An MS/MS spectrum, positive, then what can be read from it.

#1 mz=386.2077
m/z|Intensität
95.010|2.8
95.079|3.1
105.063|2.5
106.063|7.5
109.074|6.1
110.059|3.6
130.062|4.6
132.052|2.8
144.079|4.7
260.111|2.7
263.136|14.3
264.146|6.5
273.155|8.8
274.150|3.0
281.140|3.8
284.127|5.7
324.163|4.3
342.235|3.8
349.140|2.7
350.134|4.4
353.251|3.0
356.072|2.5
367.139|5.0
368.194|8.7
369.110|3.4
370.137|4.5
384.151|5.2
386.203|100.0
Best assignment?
Neutral losses: H2O to 368.194. Formula candidates: C21H28N3O4+ (61% of fragment height). Top candidate: [M+H]+ of C21H27N3O4. Assuming C21H28N3O4+: peaks explained: 368.194 C21H26N3O3+, 284.127 C17H18NO3+, 273.155 C16H21N2O2+, 264.146 C17H18N3+, 263.136 C14H19N2O3+, 144.079 C10H10N+, 130.062 C4H8N3O2+, 110.059 C6H8NO+, 109.074 C6H9N2+, 106.063 C7H8N+. Eluted at 565 s.

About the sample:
Species: Bacillus subtilis
Instrument: micrOTOF-Q II
Preparation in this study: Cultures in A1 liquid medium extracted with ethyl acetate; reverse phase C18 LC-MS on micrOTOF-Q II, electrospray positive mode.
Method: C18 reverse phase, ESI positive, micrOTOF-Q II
Medium: A1 liquid medium
Insecticidal activity class: A
Material: bacterial culture extract
Extract: ethyl acetate
Title: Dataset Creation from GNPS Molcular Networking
Keywords: Marine, Bacteria
